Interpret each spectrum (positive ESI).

{"spectrum": "F1", "precursor_mz": 205.0945, "msms": [[95.0885, 10], [97.0351, 7], [103.0562, 8], [115.0562, 24], [116.0575, 11], [117.0624, 11], [118.0656, 89, "C8H8N+ loss of C3H5NO2"], [119.0646, 6], [120.0788, 19], [123.0785, 18], [128.0510, 8, "C9H6N+ loss of C2H7NO2"], [129.0508, 6], [130.0623, 18], [131.0600, 6, "C8H7N2+ loss of C3H6O2"], [132.0820, 23, "C9H10N+ loss of C2H3NO2"], [142.0655, 17, "C10H8N+ loss of CH5NO2"], [143.0720, 52], [144.0796, 44, "C10H10N+ loss of CH3NO2"], [145.0795, 16], [146.0594, 100, "C9H8NO+ loss of C2H5NO"], [147.0623, 14], [158.0577, 4], [159.0936, 19, "C10H11N2+ loss of CH2O2"], [160.0761, 9, "C10H10NO+ loss of CH3NO"], [170.0594, 28, "C11H8NO+ loss of H2O + NH3"], [184.9620, 4], [188.0687, 18, "C11H10NO2+ loss of NH3"], [194.9235, 5]]}
Annotation: Tentatively Tryptophan, NC(Cc1c[nH]c2ccccc12)C(=O)O (C11H12N2O2, [M+H]+). Likely class: Indoles and derivatives. Retention 8.5 min.
Possible structures for C11H12N2O2 [M+H]+ (probability): Tryptophan, NC(Cc1c[nH]c2ccccc12)C(=O)O: 0.70; none of these: 0.30

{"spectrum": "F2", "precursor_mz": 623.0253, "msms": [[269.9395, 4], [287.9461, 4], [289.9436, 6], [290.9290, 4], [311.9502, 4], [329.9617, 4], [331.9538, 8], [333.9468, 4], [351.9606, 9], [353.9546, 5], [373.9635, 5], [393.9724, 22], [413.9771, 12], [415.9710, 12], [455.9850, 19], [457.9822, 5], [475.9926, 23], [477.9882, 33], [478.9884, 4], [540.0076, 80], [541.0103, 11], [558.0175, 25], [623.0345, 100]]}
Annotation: Likely inorganic or metal-containing ion. Retention 9.5 min.

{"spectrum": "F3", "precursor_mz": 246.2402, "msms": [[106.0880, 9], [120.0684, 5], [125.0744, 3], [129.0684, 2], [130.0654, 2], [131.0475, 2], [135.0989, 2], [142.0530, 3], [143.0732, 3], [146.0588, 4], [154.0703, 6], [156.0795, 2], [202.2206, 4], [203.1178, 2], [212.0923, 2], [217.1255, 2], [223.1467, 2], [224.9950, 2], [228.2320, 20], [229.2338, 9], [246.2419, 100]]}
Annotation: Composition C14H32NO2+; not identified further. This scan alone may not settle the call. Retention 9.3 min.

{"spectrum": "F4", "precursor_mz": 693.3491, "msms": [[133.0835, 11], [136.0616, 100], [156.0830, 15], [169.1330, 37, "C9H17N2O+"], [187.0724, 10], [219.1161, 13, "C17H15+"], [224.0715, 11], [225.0916, 11], [226.1213, 11], [226.1550, 29, "C11H20N3O2+"], [229.1537, 16], [242.1064, 13, "C12H12N5O+"], [254.0834, 55], [254.1455, 19, "C7H20N5O5+"], [266.1204, 27], [268.1276, 12], [272.1583, 46], [329.1788, 26], [337.1852, 57], [348.0677, 92], [349.0725, 18], [365.1802, 28], [366.1761, 11], [422.2016, 51], [423.2109, 12], [618.3283, 14, "C29H44N7O8+ loss of C2H5NO2"], [622.0350, 22], [691.3705, 12]]}
Annotation: Ion formula probably C31H49N8O10+. This scan alone may not settle the call. Retention 9.0 min.

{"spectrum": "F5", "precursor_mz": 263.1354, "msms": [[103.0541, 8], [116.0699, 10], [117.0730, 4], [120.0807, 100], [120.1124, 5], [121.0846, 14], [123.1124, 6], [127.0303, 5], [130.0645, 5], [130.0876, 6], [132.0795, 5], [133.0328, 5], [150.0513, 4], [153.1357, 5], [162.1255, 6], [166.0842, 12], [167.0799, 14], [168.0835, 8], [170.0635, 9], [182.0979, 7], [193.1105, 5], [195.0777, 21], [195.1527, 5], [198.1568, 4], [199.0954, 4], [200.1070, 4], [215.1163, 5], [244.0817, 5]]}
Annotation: Tentative formulas, best first: C9H19N4O5+ 0.70. The first would be C9H18N4O5 as [M+H]+. Assuming C9H19N4O5+: fragment formulas: 215.1163 C8H15N4O3+, 167.0799 C8H11N2O2+, 150.0513 C3H8N3O4+, 130.0876 C6H12NO2+, 120.1124 C4H14N3O+, 120.0807 C8H10N+, 116.0699 C5H10NO2+. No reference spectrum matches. Retention 8.6 min.

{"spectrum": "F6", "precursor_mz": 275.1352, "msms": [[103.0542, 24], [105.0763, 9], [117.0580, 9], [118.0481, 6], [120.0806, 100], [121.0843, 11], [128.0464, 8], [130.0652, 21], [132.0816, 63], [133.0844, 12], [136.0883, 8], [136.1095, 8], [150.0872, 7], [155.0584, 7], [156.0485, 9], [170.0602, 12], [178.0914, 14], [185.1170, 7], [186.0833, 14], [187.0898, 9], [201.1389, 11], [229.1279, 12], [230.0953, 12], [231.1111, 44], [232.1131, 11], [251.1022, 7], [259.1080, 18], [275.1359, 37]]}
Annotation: Mass differences fit CH2O2 to 229.1279. Low-mass fragments fit 118.0481 C4H8NO3+. Tentative formulas, best first: C10H19N4O5+ 0.27. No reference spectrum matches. Retention 8.8 min.

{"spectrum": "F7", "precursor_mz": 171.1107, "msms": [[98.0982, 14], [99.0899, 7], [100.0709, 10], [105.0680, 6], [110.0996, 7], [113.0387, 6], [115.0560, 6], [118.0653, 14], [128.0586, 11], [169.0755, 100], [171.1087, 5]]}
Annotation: Low-mass fragments fit 99.0899 C5H11N2+, 98.0982 C6H12N+. No formula scored well. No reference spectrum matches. Retention 8.6 min.

{"spectrum": "F8", "precursor_mz": 320.1678, "msms": [[98.0595, 10, "C5H8NO+"], [134.0574, 4, "C3H8N3O3+ loss of C12H14N2"], [136.0757, 5, "C8H10NO+ loss of C7H12N4O2"], [155.0826, 6, "C7H11N2O2+ loss of C8H11N3O"], [216.1026, 7, "C13H14NO2+ loss of C2H8N4O"], [232.1398, 4, "C8H18N5O3+ loss of C7H4"], [233.1258, 39, "C13H17N2O2+ loss of C2H5N3O"], [234.1309, 6], [260.1332, 5], [261.1220, 100, "C14H17N2O3+ loss of CH5N3"], [262.1273, 15], [303.1411, 8], [320.1713, 22, "C15H22N5O3+ (precursor)"]]}
Annotation: Tentatively N=C(N)NCCCC1NC(=O)C(Cc2ccc(O)cc2)NC1=O or a related isomer (C15H21N5O3, [M+H]+). Retention 6.3 min.
Possible structures for C15H21N5O3 [M+H]+ (probability): N=C(N)NCCCC1NC(=O)C(Cc2ccc(O)cc2)NC1=O: 0.66; none of these: 0.34

{"spectrum": "F9", "precursor_mz": 286.1728, "msms": [[110.0687, 30], [116.0744, 10], [120.0808, 18, "C8H10N+ loss of C5H14N2O4"], [127.0828, 14], [128.0677, 11], [129.0730, 10], [129.1029, 22, "C6H13N2O+ loss of C7H11NO3"], [130.0501, 12, "C5H8NO3+ loss of C8H16N2O"], [136.0583, 13], [143.1183, 15, "C7H15N2O+ loss of C6H9NO3"], [144.0981, 9], [156.0782, 28], [175.1227, 9, "C11H15N2+ loss of C2H9NO4"], [183.1472, 100, "C10H19N2O+ loss of C3H5NO3"], [184.1481, 12], [185.0934, 11, "C8H13N2O3+ loss of C5H11NO"], [189.1254, 20], [197.1275, 16, "C10H17N2O2+ loss of C3H7NO2"], [211.1449, 24, "C11H19N2O2+ loss of C2H5NO2"], [213.0897, 19], [215.1380, 23, "C10H19N2O3+ loss of C3H5NO"], [217.1364, 11], [225.1176, 10], [229.1528, 27, "C11H21N2O3+ loss of C2H3NO"], [243.1412, 11], [250.1088, 9], [260.2016, 25], [272.1696, 11]]}
Annotation: Likely formula C13H23N3O4 ([M+H]+, ion C13H24N3O4+). This scan alone may not settle the call. Retention 8.4 min.
Possible structures for C13H23N3O4 [M+H]+ (probability): Gly-Pro-Ile, CCC(C)C(NC(=O)C1CCCN1C(=O)CN)C(=O)O: 0.12; Gly-Pro-Leu, CC(C)CC(NC(=O)C1CCCN1C(=O)CN)C(=O)O: 0.06; none of these: 0.82

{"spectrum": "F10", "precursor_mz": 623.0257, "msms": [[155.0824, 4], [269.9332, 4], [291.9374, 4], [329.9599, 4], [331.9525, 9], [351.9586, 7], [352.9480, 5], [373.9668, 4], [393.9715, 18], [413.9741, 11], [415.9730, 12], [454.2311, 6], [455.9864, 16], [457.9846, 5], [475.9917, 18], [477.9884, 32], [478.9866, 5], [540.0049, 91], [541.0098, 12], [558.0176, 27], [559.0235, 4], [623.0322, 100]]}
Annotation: Likely inorganic or metal-containing ion. Retention 8.3 min.

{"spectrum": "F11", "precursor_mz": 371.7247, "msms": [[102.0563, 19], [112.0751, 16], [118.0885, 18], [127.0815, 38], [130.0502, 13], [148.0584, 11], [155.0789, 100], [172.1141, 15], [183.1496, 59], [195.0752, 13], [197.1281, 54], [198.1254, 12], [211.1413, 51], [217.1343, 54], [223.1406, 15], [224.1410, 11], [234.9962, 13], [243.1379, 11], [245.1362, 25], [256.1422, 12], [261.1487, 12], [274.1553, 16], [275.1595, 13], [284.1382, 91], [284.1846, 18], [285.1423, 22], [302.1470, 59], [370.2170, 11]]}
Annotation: Low-mass fragments fit 102.0563 C4H8NO2+. No formula scored well. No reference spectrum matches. Retention 9.1 min.

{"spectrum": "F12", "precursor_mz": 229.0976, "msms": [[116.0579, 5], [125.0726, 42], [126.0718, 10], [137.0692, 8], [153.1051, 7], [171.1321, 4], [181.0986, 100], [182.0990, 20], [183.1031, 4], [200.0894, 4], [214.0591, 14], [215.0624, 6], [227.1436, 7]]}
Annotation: Tentative formulas, best first: C13H13N2O2+ 0.55. Assuming C13H13N2O2+: fragment formulas: 137.0692 C7H9N2O+, 125.0726 C6H9N2O+. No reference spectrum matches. Retention 9.0 min.

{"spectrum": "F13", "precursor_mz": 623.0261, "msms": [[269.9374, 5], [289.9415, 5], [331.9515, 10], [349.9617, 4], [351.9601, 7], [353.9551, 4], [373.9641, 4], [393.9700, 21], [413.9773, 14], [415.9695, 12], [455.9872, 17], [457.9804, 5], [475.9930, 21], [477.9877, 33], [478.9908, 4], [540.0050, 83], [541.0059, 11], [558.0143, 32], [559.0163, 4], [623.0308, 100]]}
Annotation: Likely inorganic or metal-containing ion. Retention 9.0 min.

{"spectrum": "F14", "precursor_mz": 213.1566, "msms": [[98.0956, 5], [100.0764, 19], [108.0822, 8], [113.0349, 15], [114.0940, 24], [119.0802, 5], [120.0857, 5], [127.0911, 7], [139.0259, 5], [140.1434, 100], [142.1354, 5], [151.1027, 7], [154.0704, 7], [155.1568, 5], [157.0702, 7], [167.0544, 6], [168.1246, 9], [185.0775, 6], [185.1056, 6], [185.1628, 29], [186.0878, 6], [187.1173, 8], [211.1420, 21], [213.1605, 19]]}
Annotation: Mass differences fit CO to 185.1628. Low-mass fragments fit 140.1434 C9H18N+, 119.0802 C4H11N2O2+. No formula scored well. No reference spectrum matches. Retention 9.4 min.

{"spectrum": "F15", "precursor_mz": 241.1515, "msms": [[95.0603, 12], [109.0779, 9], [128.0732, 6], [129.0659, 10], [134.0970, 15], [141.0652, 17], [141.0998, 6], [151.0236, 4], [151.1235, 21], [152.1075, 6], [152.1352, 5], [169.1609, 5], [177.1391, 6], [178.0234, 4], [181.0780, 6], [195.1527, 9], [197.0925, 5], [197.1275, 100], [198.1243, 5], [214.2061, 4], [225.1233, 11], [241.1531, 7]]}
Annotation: Low-mass fragments fit 151.1235 C9H15N2+, 109.0779 C6H9N2+. No formula scored well. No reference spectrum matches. Retention 8.6 min.

{"spectrum": "F16", "precursor_mz": 142.1209, "msms": [[96.0806, 5, "C6H10N+ loss of C2H6O"], [100.1115, 4, "C6H14N+ loss of C2H2O"], [113.0266, 5], [114.0912, 8, "C6H12NO+ loss of C2H4"], [116.0497, 6], [124.1117, 7, "C8H14N+ loss of H2O"], [128.0493, 8], [142.1227, 100, "C8H16NO+ (precursor)"]]}
Annotation: Likely formula C8H15NO ([M+H]+, ion C8H16NO+). Retention 9.6 min.

{"spectrum": "F17", "precursor_mz": 518.2533, "msms": [[109.1015, 5, "C8H13+"], [130.0694, 6], [132.1023, 6, "C6H14NO2+"], [183.0726, 5], [183.1500, 6, "C10H19N2O+"], [187.1077, 7], [195.1103, 5], [197.1248, 8], [211.1069, 5], [211.1416, 7], [213.1233, 5], [217.0773, 7], [224.0799, 6], [226.0845, 5], [229.1144, 8], [231.1297, 5, "C8H20N2NaO4+"], [245.1275, 10], [263.1355, 5], [270.1172, 6], [306.1048, 36], [307.1068, 11], [373.1848, 19], [374.1801, 7], [405.1805, 6], [419.1875, 59, "C18H28N4NaO6+ loss of C5H9NO"], [420.1976, 21], [421.1931, 6], [518.2585, 100, "C23H37N5NaO7+ (precursor)"]]}
Annotation: Ion formula probably C23H37N5NaO7+. This scan alone may not settle the call. Retention 9.2 min.

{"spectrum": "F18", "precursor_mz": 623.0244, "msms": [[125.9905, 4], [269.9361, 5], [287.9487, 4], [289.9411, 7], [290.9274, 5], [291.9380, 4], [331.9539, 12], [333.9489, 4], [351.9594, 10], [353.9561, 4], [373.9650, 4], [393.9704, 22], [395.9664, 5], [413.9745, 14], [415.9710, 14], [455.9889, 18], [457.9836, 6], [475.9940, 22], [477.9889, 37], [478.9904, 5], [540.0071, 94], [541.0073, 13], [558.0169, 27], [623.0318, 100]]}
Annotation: Likely inorganic or metal-containing ion. Retention 7.8 min.

{"spectrum": "F19", "precursor_mz": 751.3562, "msms": [[120.0824, 7, "C8H10N+"], [136.0760, 12, "C8H10NO+"], [166.0849, 24], [169.1323, 19], [197.1291, 26, "C10H17N2O2+"], [209.0909, 17, "C10H13N2O3+"], [215.1385, 8, "C10H19N2O3+"], [229.1177, 5], [233.1282, 30, "C13H17N2O2+"], [243.1352, 8], [261.1218, 54], [262.1275, 8], [263.1383, 73, "C14H19N2O3+"], [264.1407, 10], [326.1686, 53], [327.1704, 12], [342.1820, 10], [360.1918, 26], [361.1964, 5], [374.1723, 9], [392.1827, 9], [461.2395, 31], [462.2423, 5], [489.2333, 100], [490.2420, 24], [491.2515, 5], [588.3030, 12], [751.3651, 85, "C38H51N6O10+ (precursor)"]]}
Annotation: Likely CC(C)C(NC(=O)C1CCCN1C(=O)C(N)Cc1ccc(O)cc1)C(=O)NC(CCC(=O)O)C(=O)N1CCCC1C(=O)NC(Cc1ccccc1)C(=O)O or a close isomer (C38H50N6O10, [M+H]+). Likely class: Carboxylic acids and derivatives. Retention 8.8 min.
Possible structures for C38H50N6O10 [M+H]+ (probability): CC(C)C(NC(=O)C1CCCN1C(=O)C(N)Cc1ccc(O)cc1)C(=O)NC(CCC(=O)O)C(=O)N1CCCC1C(=O)NC(Cc1ccccc1)C(=O)O: 0.77; none of these: 0.23

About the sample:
Species named by the depositors: Colostethus panamansis
MS platform: maXis
Setting: ventral skin
Medium: R2A broth
Extract: ethyl acetate
Data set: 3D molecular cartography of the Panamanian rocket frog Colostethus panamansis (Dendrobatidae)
